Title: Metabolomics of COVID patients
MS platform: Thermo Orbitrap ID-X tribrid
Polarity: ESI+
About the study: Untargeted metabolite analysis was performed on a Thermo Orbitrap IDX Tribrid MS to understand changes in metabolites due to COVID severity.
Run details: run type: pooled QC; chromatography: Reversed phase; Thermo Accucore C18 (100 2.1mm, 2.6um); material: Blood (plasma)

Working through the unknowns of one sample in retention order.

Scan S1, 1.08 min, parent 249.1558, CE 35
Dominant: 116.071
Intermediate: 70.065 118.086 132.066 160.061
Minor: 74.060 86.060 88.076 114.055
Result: Tentative formulas, best first: C9H21N4O4+ (100% of fragment height). If right, neutral C9H20N4O4, [M+H]+. If C9H21N4O4+: main product ions: 160.061 C6H10NO4+, 132.066 C5H10NO3+, 118.086 C5H12NO2+, 116.071 C5H10NO2+, 86.060 C4H8NO+, 70.065 C4H8N+. The spectrum may be mixed.

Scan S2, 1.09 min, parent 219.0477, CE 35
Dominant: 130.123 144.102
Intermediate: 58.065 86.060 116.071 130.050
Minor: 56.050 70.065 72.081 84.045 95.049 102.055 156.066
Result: Low-mass fragments fit 84.045 C4H6NO+, 56.050 C3H6N+. The spectrum may be mixed.

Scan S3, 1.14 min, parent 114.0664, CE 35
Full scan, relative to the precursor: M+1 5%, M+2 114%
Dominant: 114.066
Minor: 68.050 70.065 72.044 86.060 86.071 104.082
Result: [M+H]+ of C4H7N3O; best candidate, uncertain: Creatinine, CN1CC(=O)NC1=N.

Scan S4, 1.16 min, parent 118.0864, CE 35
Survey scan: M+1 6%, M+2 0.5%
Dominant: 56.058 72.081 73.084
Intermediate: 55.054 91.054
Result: The ion is C5H12NO2+. Some main peaks are unassigned, so the spectrum may be mixed.

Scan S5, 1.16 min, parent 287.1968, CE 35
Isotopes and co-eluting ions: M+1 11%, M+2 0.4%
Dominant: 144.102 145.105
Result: Best ion formula, uncertain: C14H27N2O4+. (p = 0.83).
Annotated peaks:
- 144.102 C7H14NO2+

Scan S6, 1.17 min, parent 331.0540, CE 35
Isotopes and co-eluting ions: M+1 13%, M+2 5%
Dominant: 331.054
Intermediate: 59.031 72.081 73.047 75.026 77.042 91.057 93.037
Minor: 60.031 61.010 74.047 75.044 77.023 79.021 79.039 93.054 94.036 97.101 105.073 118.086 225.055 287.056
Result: The ion is C10H16KN2O8+. This ion alone may not settle the call. Some main peaks are unassigned, so the spectrum may be mixed.

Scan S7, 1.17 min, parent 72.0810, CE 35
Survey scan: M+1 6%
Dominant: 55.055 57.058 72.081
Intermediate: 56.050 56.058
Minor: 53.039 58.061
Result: C4H10N+; most likely C4H9N as [M+H]+. No structure assigned. (p = 0.84).
Annotated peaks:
- 72.081 C4H10N+ (precursor)
- 56.050 C3H6N+ loss of CH4
- 55.055 C4H7+ loss of NH3

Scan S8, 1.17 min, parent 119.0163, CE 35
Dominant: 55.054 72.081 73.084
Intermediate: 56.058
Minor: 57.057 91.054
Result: Low-mass fragments fit 55.054 C4H7+.
